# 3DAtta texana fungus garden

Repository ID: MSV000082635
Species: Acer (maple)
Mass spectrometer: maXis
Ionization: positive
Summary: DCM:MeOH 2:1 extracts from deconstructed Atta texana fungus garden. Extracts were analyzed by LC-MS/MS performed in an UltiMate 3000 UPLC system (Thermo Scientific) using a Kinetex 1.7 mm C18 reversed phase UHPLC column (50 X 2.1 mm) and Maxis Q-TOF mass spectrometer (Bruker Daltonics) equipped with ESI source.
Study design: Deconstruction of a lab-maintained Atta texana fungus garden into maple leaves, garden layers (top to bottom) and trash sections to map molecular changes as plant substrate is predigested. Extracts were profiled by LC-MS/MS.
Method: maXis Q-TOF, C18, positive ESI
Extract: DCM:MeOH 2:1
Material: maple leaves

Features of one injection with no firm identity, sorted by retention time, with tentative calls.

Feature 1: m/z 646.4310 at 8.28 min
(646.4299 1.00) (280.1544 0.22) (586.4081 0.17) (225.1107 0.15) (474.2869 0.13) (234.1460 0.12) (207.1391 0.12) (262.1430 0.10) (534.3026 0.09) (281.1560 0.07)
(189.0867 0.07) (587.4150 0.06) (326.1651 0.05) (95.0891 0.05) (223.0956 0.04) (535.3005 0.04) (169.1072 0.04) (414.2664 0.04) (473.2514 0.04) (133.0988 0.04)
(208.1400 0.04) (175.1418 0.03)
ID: Precursor loses C2H4O2 to 586.4081. Formula: undetermined. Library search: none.

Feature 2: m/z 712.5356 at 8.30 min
(260.2346 1.00) (575.5077 0.26) (532.4759 0.22) (278.2499 0.18) (261.2411 0.17)(C15H33O3+) (231.2106 0.17)(C17H27+) (123.0814 0.16) (243.2103 0.14)(C18H27+) (248.2364 0.14)(C17H30N+) (260.1638 0.13)(C16H22NO2+)
(107.0870 0.12) (159.1207 0.12) (254.2512 0.10) (345.2192 0.09)(C25H29O+) (262.2453 0.08) (423.3619 0.08) (514.4579 0.07) (277.1774 0.07) (105.0709 0.07) (171.1130 0.07)
(119.0834 0.07) (109.1045 0.07)
ID: A weak lead: HexCer 34:3;O3, C40H73NO9, [M+H]+. (p = 0.67)

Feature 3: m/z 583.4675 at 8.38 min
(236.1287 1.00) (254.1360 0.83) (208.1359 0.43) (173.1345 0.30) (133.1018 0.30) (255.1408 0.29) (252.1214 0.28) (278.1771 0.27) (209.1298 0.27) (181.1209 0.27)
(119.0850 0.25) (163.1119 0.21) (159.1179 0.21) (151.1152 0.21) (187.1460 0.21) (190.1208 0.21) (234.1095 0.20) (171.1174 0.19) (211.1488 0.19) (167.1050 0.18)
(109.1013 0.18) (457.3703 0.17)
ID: Low-mass fragments fit 171.1174 C13H15+, 163.1119 C11H15O+, 133.1018 C10H13+, 119.0850 C9H11+, 109.1013 C8H13+. Formula: undetermined. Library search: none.

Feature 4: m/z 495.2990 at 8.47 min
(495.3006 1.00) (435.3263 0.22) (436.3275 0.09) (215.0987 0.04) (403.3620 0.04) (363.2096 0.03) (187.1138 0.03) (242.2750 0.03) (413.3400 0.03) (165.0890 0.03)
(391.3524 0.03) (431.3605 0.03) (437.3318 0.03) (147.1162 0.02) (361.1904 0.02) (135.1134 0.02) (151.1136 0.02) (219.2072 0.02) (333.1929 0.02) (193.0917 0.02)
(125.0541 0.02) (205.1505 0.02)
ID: The ion is C29H45NaO3P+. Another ion of the same compound would help confirm this.

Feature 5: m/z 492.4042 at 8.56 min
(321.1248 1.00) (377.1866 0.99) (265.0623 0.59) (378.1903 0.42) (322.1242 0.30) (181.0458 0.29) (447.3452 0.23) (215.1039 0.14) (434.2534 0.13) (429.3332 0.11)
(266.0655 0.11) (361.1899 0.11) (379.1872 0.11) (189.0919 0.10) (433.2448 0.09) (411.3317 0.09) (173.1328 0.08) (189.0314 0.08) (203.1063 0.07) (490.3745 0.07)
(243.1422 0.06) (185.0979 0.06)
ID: Precursor loses C2H7N to 447.3452. Low-mass fragments fit 173.1328 C13H17+. Formula: undetermined. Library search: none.

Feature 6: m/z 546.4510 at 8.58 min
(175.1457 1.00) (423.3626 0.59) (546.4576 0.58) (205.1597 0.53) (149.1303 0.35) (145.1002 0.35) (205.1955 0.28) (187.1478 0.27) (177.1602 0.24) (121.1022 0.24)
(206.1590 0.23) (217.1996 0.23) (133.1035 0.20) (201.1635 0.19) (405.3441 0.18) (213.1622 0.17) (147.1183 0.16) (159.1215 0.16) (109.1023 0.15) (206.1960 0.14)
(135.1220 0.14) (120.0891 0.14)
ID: Low-mass fragments fit 145.1002 C11H13+. Formula: undetermined. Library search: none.

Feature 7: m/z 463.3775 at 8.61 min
(155.0699 1.00)(C8H11O3+) (177.0926 0.74) (137.0590 0.62)(C8H9O2+) (445.3663 0.46)(C29H49O3+ (loss of H2O)) (139.0744 0.40)(C8H11O2+) (151.0741 0.37)(C9H11O2+) (417.3733 0.26)(C28H49O2+ (loss of CH2O2)) (427.3548 0.25)(C29H47O2+ (loss of 2 H2O)) (109.0631 0.23) (159.1146 0.18)
(179.0728 0.17) (161.1382 0.16) (167.0684 0.15) (319.3000 0.15)(C22H39O+ (loss of C7H12O3)) (133.0992 0.15) (399.3655 0.14) (446.3671 0.14) (127.0398 0.13)(C6H7O3+) (97.1041 0.13) (127.0778 0.13)
(187.1067 0.12) (149.1326 0.12)(C11H17+)
ID: Ion C29H51O4+, likely [M+H]+ of C29H50O4; structure open. (p = 0.83).
Structure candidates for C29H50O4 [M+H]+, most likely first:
Alpha-Tocospiro A, CC(=O)C1(O)C(C)=C(C)C(=O)C12CCC(C)(CCCC(C)CCCC(C)CCCC(C)C)O2 (0.26)
CC(=O)C12OC(C)(CCCC(C)CCCC(C)CCCC(C)C)CCC1(O)C(=O)C(C)=C2C (0.17)
CC1=C2CCC(C)(CCCC(C)CCCC(C)CCCC(C)C)OC23OC3(C)C(C)(O)C1=O (0.06)
CC1=C(C)C(=O)C2(CCC(C)(CCCC(C)CCCC(C)CCCC(C)C)O2)C(C)(O)C1=O (0.05)
CC1=C(C)C(=O)C2(C)OC(C)(CCCC(C)CCCC(C)CCCC(C)C)CCC2(O)C1=O (0.04)
something else (0.42)

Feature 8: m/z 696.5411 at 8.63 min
(262.2531 1.00)(C18H32N+) (263.2522 0.30) (637.3149 0.27) (250.2522 0.15)(C17H32N+) (638.3151 0.14) (280.2623 0.13)(C18H34NO+) (135.1172 0.11)(C10H15+) (597.4788 0.09) (516.4876 0.09) (107.0878 0.08)
(169.0498 0.08)(C8H9O4+) (593.2745 0.08) (694.4462 0.07) (123.1190 0.07) (217.1080 0.07)(C10H17O5+) (251.2622 0.06) (534.4888 0.06)(C34H64NO3+ (loss of C6H10O5)) (599.4933 0.06) (149.1289 0.06) (336.1351 0.06)
(153.0875 0.06) (308.1464 0.06)
ID: The ion is C40H74NO8+. Class: Sphingolipids. (p = 1.00)

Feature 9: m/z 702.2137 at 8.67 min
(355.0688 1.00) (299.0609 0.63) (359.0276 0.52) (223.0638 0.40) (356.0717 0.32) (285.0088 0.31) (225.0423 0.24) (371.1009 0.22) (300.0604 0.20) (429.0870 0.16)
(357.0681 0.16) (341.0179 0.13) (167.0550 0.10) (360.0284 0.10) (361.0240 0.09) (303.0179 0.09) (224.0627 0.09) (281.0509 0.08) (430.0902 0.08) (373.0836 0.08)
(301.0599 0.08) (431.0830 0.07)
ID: Likely siloxane background ion. (p = 0.95)

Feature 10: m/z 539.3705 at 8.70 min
(539.3702 1.00)(precursor) (521.3600 0.54)(C32H50NaO4+ (loss of H2O)) (522.3607 0.14) (523.3707 0.03) (537.3985 0.01) (157.1020 0.01) (461.3283 0.01) (140.1153 0.01) (524.3804 0.01) (107.0898 0.01)
(159.1151 0.01) (187.0918 0.01) (364.2727 0.01) (402.3407 0.01) (299.0629 0.01) (521.1476 0.01) (143.0912 0.01) (233.1605 0.01) (419.3555 0.01) (519.4171 0.01)
(113.0605 0.01) (219.2095 0.01)
ID: Tentative composition C32H52NaO5+. (p = 0.51)

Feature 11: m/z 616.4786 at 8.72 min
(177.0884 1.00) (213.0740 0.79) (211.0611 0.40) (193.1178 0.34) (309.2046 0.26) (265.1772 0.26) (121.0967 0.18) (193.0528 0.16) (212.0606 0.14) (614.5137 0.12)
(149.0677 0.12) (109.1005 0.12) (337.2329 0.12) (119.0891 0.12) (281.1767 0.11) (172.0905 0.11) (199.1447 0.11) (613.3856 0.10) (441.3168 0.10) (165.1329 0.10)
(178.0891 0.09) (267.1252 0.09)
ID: Low-mass fragments fit 121.0967 C4H13N2O2+, 109.1005 C8H13+. Formula: undetermined. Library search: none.

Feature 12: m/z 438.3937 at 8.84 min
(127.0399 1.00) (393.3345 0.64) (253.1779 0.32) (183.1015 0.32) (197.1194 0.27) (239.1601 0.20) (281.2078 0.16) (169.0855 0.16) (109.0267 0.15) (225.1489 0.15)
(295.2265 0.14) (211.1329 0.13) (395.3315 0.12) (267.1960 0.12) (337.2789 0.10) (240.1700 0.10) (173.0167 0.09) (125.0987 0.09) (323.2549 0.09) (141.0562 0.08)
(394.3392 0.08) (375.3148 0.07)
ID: Precursor loses C2H7N to 393.3345. Formula: undetermined. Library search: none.

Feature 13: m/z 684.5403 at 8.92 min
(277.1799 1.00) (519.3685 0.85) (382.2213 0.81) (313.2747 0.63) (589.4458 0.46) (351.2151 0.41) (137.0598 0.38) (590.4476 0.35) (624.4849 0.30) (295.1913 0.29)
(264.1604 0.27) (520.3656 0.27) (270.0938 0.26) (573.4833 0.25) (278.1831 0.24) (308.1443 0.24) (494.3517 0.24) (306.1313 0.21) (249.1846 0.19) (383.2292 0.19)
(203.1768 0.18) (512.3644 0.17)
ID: Tentative composition C39H74NO8+.

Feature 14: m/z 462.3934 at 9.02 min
(153.0535 1.00)(C8H9O3+) (193.0866 0.42)(C11H13O3+) (137.0599 0.39)(C8H9O2+) (179.0700 0.33)(C10H11O3+) (417.3377 0.25)(C27H45O3+ (loss of C2H7N)) (165.0926 0.21) (151.0381 0.13)(C8H7O3+) (221.1152 0.12) (207.1004 0.12)(C12H15O3+) (127.0376 0.12)
(154.0605 0.11) (189.0911 0.11)(C12H13O2+) (205.1245 0.10) (177.0880 0.10) (165.0550 0.10)(C9H9O3+) (167.0640 0.09) (194.0936 0.09) (418.3344 0.09) (109.1011 0.08)(C8H13+) (428.3609 0.08)
(175.1085 0.08) (175.0722 0.08)
ID: Tentative composition C29H52NO3+. (p = 0.80)

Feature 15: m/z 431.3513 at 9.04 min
(167.0699 1.00)(C9H11O3+) (151.0742 0.33)(C9H11O2+) (165.0912 0.24)(C10H13O2+) (193.0848 0.22)(C11H13O3+) (217.1230 0.19)(C14H17O2+) (431.3501 0.17)(precursor) (207.1026 0.10) (177.0883 0.10) (165.0582 0.10) (222.1257 0.09)
(189.0887 0.09) (175.0766 0.08) (166.0915 0.08) (137.0647 0.07) (193.1225 0.07)(C12H17O2+) (205.1189 0.06) (194.0917 0.06) (181.0874 0.06) (305.2102 0.06)(C19H29O3+ (loss of C9H18)) (385.3488 0.06)
(149.0965 0.05)(C10H13O+) (175.1106 0.05)(C12H15O+)
ID: Tentative composition C28H47O3+. (p = 0.72).
Structure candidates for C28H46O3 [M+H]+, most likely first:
CC1=C(C)C2=C(CCC(C)(CCCC(C)CCCC(C)CCCC(C)C)O2)C(=O)C1=O (0.11)
CC(=CCC1=C(O)C(C)=C(C)C(=O)C1=O)CCCC(C)CCCC(C)CCCC(C)C (0.06)
Cc1c(O)cc2c(c1C)OC(C)(CCCC(C)CCCC(C)CCCC(C)C)CC2=O (0.05)
Cc1c(O)cc2c(c1C=O)OC(C)(CCCC(C)CCCC(C)CCCC(C)C)CC2 (0.03)
something else (0.75)
